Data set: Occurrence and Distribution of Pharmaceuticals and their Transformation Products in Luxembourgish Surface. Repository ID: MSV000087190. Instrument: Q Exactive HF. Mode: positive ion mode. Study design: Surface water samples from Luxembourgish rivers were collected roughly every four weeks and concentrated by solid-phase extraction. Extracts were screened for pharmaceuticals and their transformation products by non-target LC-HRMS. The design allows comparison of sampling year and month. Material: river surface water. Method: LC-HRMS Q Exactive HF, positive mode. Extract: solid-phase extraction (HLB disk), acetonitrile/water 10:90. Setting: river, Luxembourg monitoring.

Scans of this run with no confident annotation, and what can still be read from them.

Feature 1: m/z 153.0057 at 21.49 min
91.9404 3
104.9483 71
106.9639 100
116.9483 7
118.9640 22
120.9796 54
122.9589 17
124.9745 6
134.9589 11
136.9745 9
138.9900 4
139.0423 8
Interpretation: Likely inorganic or metal-containing ion. (p = 0.80)

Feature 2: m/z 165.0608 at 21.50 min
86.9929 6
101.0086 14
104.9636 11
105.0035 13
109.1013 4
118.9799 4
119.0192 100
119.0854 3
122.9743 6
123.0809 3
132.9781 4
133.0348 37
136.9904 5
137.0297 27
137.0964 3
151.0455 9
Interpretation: Likely magnesium adduct ion: MgC4H13O5+. (p = 0.94)

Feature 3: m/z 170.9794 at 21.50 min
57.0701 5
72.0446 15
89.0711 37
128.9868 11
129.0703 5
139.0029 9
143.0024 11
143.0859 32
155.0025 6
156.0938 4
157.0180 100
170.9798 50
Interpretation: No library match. Formula: undetermined.

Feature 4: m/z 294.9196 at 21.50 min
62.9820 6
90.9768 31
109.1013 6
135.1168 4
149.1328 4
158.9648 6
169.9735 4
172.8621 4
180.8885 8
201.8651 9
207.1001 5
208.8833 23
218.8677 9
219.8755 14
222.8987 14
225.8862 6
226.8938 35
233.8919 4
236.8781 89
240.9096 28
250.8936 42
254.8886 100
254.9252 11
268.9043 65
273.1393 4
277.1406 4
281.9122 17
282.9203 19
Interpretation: Likely inorganic or metal-containing ion. (p = 0.80)

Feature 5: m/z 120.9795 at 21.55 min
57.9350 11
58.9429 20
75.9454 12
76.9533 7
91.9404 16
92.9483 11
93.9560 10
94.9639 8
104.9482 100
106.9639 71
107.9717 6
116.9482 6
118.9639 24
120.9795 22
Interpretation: Likely inorganic or metal-containing ion. (p = 0.80)

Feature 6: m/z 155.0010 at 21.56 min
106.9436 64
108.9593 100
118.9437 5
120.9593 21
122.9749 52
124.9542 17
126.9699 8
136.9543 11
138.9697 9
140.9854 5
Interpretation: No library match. Formula: undetermined. Losses from the precursor: CH4O to 122.9749, C2H6O to 108.9593.

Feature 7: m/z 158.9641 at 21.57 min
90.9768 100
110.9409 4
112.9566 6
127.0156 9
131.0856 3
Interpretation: Likely inorganic or metal-containing ion. (p = 0.80)

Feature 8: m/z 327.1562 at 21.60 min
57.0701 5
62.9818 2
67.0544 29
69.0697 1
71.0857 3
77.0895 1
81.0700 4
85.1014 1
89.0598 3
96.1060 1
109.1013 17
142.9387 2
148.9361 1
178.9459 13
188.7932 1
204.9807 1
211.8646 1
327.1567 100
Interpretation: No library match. Formula: undetermined. Low-mass fragments fit 109.1013 C8H13+, 89.0598 C4H9O2+, 85.1014 C6H13+, 81.0700 C6H9+, 71.0857 C5H11+, 67.0544 C5H7+, 57.0701 C4H9+.

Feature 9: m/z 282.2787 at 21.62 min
57.0701 36 C4H9+
69.0700 50 C5H9+
71.0857 25 C5H11+
81.0700 34 C6H9+
83.0856 65 C6H11+
85.1012 14 C6H13+
95.0857 33 C7H11+
97.0648 13 C6H9O+
97.1013 62 C7H13+
100.0759 18 C5H10NO+
107.0855 15 C8H11+
109.1013 22 C8H13+
111.0805 18 C7H11O+
111.1168 31 C8H15+
114.0915 26 C6H12NO+
121.1013 26 C9H13+
123.1170 12 C9H15+
125.0962 12 C8H13O+
128.1072 17 C7H14NO+
135.1170 33 C10H15+
139.1119 13 C9H15O+
149.1325 32 C11H17+
163.1481 12
177.1640 13
247.2422 33 C18H31+ (H2O + NH3 lost)
250.1778 100
265.2527 23 C18H33O+ (NH3 lost)
282.2790 87 C18H36NO+ (precursor)
Interpretation: Composition C18H36NO+; not identified further. Likely class: Fatty Acyls. (p = 0.99)

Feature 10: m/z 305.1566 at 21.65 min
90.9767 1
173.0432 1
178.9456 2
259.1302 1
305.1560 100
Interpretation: Best ion formula, uncertain: C12H26NaO7+. This ion alone may not settle the call.

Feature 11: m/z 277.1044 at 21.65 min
56.9064 3
61.0276 3 C2H5O2+
62.9819 4
70.0801 3
76.9221 3
85.9972 3
109.1013 3 C8H13+
189.0889 6 C10H14NaO2+ (C3H4O3 lost)
277.1041 100 C13H18NaO5+ (precursor)
Interpretation: Best ion formula, uncertain: C13H18NaO5+. (p = 0.52).
Structure candidates for C13H18O5 [M+Na]+, most likely first: dimethyl (2E)-9-oxocyclonon-2-ene-1,2-dicarboxylate, COC(=O)C1=CCCCCCC(=O)C1C(=O)OC (20%); not listed (80%)

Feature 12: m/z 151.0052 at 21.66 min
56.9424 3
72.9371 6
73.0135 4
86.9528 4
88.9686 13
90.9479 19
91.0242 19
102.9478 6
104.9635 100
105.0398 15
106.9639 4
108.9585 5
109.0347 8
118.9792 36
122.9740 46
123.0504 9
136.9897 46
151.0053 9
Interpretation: Likely iron adduct ion: FeC3H11O3+. (p = 0.97)

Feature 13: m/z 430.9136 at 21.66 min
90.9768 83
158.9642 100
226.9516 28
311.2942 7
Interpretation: Likely salt cluster ion: C6H6O12Na7+. (p = 0.84)

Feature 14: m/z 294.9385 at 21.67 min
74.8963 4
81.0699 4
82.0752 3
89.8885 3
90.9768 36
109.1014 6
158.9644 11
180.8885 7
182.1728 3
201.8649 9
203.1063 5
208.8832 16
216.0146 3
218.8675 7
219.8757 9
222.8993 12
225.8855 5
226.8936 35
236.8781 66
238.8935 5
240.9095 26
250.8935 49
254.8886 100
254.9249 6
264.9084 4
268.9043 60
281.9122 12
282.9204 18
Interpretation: Likely inorganic or metal-containing ion. (p = 0.80)

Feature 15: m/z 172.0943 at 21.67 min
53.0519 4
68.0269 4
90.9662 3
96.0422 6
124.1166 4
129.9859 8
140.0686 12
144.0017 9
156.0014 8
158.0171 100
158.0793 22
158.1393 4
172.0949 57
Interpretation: Likely magnesium adduct ion: MgC7H16O3+. (p = 0.76)

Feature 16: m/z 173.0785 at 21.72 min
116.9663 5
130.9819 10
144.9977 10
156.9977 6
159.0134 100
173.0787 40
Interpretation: Best ion formula, uncertain: C6H14NaO4+. This ion alone may not settle the call. Much of the strong signal is not assigned to this ion.

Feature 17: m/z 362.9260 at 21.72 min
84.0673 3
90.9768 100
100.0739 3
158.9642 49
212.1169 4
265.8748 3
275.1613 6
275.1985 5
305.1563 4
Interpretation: Likely inorganic or metal-containing ion. (p = 0.65)

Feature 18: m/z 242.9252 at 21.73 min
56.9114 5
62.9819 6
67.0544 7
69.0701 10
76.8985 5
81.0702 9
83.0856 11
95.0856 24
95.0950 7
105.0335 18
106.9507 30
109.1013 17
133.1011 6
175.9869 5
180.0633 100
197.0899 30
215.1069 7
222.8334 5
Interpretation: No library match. Formula: undetermined.

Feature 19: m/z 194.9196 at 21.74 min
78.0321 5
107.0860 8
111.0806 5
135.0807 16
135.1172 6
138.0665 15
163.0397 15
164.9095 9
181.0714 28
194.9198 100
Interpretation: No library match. Formula: undetermined. Losses from the precursor: CH2O to 164.9095.
